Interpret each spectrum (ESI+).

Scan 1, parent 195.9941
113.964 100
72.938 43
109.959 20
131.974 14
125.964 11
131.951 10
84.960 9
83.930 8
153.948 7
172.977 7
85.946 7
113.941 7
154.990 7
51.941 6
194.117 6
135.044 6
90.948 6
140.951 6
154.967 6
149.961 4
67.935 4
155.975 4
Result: Reads as inorganic or metal-containing ion. RT = 373 s

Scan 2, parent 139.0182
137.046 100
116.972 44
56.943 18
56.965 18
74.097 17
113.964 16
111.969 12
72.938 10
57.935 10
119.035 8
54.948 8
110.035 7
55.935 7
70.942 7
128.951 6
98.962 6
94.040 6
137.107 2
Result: Reads as inorganic or metal-containing ion. A better scan would help confirm this. RT = 373 s

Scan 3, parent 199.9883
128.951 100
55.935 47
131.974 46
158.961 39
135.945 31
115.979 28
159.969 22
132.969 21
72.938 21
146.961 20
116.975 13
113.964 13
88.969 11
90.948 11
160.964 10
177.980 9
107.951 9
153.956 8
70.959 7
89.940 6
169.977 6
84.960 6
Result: Reads as inorganic or metal-containing ion. RT = 373 s

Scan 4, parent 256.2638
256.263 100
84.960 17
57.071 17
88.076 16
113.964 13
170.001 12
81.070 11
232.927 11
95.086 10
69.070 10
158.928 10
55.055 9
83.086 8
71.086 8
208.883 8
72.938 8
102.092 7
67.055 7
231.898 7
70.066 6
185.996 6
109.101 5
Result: Composition C16H34NO+; not identified further. RT = 373 s.
Peak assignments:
- 55.055 C4H7+
- 57.071 C4H9+
- 67.055 C5H7+
- 69.070 C5H9+
- 70.066 C4H8N+
- 71.086 C5H11+
- 81.070 C6H9+
- 83.086 C6H11+
- 88.076 C4H10NO+
- 95.086 C7H11+
- 102.092 C5H12NO+
- 109.101 C8H13+
- 256.263 C16H34NO+ (precursor)
Chance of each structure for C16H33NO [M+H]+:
- Palmitamide, CCCCCCCCCCCCCCCC(N)=O: 11%
- none of these: 89%

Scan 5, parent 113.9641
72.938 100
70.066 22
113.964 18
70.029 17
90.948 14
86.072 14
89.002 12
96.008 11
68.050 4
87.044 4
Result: Reads as inorganic or metal-containing ion. A better scan would help confirm this. RT = 374 s

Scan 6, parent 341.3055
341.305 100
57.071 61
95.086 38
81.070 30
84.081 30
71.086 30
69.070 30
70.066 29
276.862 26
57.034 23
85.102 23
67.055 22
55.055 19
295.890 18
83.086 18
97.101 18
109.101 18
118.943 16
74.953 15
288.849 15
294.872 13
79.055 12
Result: Low-mass fragments fit 109.101 C8H13+, 97.101 C7H13+, 95.086 C7H11+, 85.102 C6H13+, 84.081 C5H10N+, 83.086 C6H11+, 81.070 C6H9+, 79.055 C6H7+, 71.086 C5H11+, 70.066 C4H8N+, 69.070 C5H9+, 67.055 C5H7+, 57.071 C4H9+, 57.034 C3H5O+, 55.055 C4H7+. Commonly read as 84.081 (lysine or pipecolate immonium), 70.066 (proline immonium), though other structures fit. No confident formula. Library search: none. RT = 375 s

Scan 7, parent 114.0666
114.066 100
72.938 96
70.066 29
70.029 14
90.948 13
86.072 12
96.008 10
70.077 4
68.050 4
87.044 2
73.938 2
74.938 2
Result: Best ion formula, uncertain: C4H8N3O+. RT = 375 s

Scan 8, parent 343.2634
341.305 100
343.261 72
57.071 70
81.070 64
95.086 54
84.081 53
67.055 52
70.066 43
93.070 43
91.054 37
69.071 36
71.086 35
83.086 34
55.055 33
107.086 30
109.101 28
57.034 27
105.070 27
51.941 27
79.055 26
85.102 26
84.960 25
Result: Low-mass fragments fit 109.101 C8H13+, 107.086 C8H11+, 105.070 C8H9+, 95.086 C7H11+, 93.070 C7H9+, 91.054 C7H7+, 85.102 C6H13+, 84.081 C5H10N+, 83.086 C6H11+, 81.070 C6H9+, 79.055 C6H7+, 71.086 C5H11+, 70.066 C4H8N+, 69.071 C5H9+, 67.055 C5H7+, 57.071 C4H9+, 57.034 C3H5O+, 55.055 C4H7+. Commonly read as 91.054 (benzyl or tropylium), 84.081 (lysine or pipecolate immonium), 70.066 (proline immonium), though other structures fit. No confident formula. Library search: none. RT = 375 s

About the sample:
Source: Mus musculus
Instrument: Q Exactive Plus
Study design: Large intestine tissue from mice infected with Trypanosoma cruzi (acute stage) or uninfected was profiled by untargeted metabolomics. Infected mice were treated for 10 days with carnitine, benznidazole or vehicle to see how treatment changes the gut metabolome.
Sample metadata: health: acute Chagas disease (T. cruzi infected); time: 10 days of treatment; intestine segment position: B; material: large intestine tissue; treatment: vehicle
Study: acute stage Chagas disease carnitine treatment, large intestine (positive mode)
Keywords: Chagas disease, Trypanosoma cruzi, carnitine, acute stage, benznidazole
